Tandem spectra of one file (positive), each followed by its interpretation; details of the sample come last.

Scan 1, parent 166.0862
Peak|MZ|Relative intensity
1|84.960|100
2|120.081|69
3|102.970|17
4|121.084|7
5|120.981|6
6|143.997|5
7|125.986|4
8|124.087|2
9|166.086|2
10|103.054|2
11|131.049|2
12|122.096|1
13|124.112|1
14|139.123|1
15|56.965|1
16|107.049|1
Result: Ion formula C9H12NO2+; adduct and structure open. A better scan would help confirm this. Much of the strong signal is not assigned to this ion. Elutes at 3.8 min.

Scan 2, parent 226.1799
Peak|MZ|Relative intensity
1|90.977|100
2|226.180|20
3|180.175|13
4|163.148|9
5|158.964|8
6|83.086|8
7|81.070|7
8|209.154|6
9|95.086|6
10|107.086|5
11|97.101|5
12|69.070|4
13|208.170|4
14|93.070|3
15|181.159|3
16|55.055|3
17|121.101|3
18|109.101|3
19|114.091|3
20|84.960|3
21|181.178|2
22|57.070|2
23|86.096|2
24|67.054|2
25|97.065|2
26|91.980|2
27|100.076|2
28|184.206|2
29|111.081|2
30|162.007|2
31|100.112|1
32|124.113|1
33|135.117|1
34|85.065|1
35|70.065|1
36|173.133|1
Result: Ion formula probably C13H24NO2+. Much of the strong signal is not assigned to this ion. Elutes at 3.8 min.

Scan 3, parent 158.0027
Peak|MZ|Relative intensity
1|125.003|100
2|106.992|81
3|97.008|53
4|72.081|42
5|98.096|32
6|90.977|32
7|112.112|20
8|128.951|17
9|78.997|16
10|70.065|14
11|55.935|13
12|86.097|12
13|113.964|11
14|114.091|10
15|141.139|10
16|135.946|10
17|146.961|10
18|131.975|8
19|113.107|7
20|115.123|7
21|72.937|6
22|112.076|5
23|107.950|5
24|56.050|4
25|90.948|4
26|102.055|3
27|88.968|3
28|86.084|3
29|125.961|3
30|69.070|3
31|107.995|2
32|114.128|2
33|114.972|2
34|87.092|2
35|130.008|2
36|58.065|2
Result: No formula scored well. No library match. Elutes at 3.8 min.

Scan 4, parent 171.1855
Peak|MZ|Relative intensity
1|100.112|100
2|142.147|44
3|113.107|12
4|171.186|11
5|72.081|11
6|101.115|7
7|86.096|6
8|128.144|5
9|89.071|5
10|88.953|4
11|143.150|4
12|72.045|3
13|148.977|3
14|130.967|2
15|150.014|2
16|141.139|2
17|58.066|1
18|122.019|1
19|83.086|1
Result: Ion C10H23N2+, likely [M+H]+ of C10H22N2; structure open. Elutes at 3.8 min.
Fragment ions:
- 171.186: precursor
- 128.144: C8H18N+ loss of C2H5N
- 113.107: C6H13N2+ loss of C4H10
- 100.112: C6H14N+ loss of C4H9N
- 86.096: C5H12N+ loss of C5H11N
- 72.081: C4H10N+ loss of C6H13N
Chance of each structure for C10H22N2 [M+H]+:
- N,N,N',N'-tetraethylethene-1,2-diamine, CCN(C=CN(CC)CC)CC: 0.17
- other: 0.83

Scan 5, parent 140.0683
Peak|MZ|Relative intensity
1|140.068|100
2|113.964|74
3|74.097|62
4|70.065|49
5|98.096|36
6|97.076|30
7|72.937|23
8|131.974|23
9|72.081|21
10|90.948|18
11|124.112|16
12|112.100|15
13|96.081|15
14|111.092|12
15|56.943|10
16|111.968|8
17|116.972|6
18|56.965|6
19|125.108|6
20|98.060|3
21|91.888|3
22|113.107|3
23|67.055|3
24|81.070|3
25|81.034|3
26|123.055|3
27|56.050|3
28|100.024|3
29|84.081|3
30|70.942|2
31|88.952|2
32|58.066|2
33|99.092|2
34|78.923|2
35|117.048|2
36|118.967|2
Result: By mass alone: 72.081 C4H10N+, 70.065 C4H8N+. Possible markers: 70.065 (proline immonium). No formula scored well. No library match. Elutes at 3.8 min.

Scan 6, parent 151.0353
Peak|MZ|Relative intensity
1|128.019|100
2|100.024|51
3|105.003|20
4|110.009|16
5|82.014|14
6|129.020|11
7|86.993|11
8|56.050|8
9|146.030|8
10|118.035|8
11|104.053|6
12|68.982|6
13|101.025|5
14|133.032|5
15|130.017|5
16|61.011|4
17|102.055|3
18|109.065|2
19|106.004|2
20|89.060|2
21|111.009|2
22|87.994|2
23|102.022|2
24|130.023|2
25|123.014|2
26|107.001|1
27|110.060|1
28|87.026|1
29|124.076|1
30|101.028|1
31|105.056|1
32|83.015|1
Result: Probably not a sample metabolite as such: magnesium adduct ion, MgC5H7N2O2+. Elutes at 3.9 min.

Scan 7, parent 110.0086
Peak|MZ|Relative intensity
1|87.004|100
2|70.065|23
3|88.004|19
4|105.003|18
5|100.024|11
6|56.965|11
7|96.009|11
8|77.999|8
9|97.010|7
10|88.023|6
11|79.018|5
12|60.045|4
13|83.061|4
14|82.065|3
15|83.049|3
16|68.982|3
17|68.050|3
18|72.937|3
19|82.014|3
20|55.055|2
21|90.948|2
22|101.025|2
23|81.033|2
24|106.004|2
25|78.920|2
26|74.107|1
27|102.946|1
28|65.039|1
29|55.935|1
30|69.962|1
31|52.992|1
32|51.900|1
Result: Probably not a sample metabolite as such: magnesium adduct ion, MgC3H4NO2+. Elutes at 3.9 min.

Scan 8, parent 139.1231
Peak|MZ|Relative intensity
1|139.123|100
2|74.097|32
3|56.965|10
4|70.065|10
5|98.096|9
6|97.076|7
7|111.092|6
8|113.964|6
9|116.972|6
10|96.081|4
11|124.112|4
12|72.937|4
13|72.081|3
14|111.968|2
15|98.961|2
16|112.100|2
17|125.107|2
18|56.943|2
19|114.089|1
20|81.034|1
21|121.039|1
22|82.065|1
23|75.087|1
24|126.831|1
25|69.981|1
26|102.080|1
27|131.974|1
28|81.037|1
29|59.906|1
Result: Ion formula probably C8H15N2+. Possibly formed in the source. Elutes at 4.0 min.
Fragment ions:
- 139.123: precursor
- 125.107: C7H13N2+ loss of CH2
- 111.092: C6H11N2+ loss of C2H4
- 98.096: C6H12N+ loss of C2H3N
- 97.076: C5H9N2+ loss of C3H6
- 96.081: C6H10N+ loss of C2H5N
- 82.065: C5H8N+ loss of C3H7N
- 74.097: C4H12N+ loss of C4H3N
- 72.081: C4H10N+ loss of C4H5N
- 70.065: C4H8N+ loss of C4H7N

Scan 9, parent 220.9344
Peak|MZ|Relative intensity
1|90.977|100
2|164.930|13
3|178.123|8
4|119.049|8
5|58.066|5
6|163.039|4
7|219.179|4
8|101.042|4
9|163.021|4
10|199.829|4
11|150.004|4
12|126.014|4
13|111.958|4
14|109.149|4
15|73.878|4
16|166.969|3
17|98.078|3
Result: Likely inorganic or metal-containing ion. A better scan would help confirm this. Elutes at 4.0 min.

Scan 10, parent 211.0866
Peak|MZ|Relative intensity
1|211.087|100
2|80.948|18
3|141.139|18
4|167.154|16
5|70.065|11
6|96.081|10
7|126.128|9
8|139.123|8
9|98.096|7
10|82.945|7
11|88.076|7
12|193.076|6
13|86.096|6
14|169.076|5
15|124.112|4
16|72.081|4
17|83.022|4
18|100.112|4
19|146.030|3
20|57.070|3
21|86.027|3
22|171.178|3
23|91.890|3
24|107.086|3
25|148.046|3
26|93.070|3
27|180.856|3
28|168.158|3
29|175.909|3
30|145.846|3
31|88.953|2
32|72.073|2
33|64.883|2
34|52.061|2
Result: Ion formula probably C13H11N2O+. This spectrum alone may not be enough to confirm it. Elutes at 4.1 min.

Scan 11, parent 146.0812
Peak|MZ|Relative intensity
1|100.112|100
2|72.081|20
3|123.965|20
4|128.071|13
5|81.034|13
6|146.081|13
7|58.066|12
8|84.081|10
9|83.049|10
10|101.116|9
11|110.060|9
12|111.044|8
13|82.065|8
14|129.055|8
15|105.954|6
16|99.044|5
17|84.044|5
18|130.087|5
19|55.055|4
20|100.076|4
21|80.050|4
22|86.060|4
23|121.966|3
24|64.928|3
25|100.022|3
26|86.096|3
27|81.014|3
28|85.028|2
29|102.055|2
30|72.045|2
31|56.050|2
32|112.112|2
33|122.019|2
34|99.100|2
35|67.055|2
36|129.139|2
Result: Ion formula probably C6H12NO3+. Much of the strong signal is not assigned to this ion. Elutes at 4.1 min.

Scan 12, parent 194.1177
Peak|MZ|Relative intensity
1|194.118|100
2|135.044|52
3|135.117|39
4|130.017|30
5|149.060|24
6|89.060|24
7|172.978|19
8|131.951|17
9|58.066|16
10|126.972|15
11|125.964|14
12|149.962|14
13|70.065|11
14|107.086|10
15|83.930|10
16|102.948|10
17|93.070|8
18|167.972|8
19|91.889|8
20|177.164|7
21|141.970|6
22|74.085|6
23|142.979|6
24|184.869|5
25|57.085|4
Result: Ion C11H16NO2+, likely [M+H]+ of C11H15NO2; structure open. A better scan would help confirm this. Elutes at 4.1 min.
Fragment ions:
- 194.118: precursor
- 149.060: C9H9O2+ loss of C2H7N
- 135.117: C10H15+ loss of CHNO2
- 135.044: C8H7O2+ loss of C3H9N
- 107.086: C8H11+ loss of C3H5NO2
- 93.070: C7H9+ loss of C4H7NO2
- 70.065: C4H8N+ loss of C7H8O2
- 58.066: C3H8N+ loss of C8H8O2

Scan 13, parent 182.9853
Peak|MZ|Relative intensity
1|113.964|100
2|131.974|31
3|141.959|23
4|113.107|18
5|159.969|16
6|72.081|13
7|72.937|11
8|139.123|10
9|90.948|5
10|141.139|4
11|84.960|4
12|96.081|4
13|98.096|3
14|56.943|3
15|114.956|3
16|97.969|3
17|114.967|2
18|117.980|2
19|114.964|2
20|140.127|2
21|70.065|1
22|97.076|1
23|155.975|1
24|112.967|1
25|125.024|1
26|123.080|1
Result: Likely inorganic or metal-containing ion. Elutes at 4.2 min.

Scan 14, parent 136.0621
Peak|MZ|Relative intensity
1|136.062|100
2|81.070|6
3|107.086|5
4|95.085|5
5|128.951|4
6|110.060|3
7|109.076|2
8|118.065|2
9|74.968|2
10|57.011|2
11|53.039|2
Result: Ion formula probably C5H6N5+. A better scan would help confirm this. Elutes at 4.2 min.

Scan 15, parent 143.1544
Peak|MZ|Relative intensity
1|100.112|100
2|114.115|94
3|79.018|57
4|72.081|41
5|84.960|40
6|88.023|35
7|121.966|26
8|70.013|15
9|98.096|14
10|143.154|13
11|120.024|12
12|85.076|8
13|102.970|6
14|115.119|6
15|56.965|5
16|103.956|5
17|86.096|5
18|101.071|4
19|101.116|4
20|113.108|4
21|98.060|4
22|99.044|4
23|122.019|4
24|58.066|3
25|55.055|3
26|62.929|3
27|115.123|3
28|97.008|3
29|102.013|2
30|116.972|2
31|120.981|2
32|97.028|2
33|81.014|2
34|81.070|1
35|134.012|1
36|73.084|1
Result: Ion C8H19N2+, likely [M+H]+ of C8H18N2; structure open. Elutes at 4.3 min.
Fragment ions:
- 143.154: precursor
- 113.108: C6H13N2+ loss of C2H6
- 100.112: C6H14N+ loss of C2H5N
- 98.096: C6H12N+ loss of C2H7N
- 86.096: C5H12N+ loss of C3H7N
- 85.076: C4H9N2+ loss of C4H10
- 72.081: C4H10N+ loss of C4H9N

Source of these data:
Species: Prevotella buccae
MS platform: Q Exactive
Preparation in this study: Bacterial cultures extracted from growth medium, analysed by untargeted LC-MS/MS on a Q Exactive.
Time: 72 h
Treatment: no bile acids (control)
Material: bacterial culture
Strain: G000184945 | Segatella buccae A021
Project: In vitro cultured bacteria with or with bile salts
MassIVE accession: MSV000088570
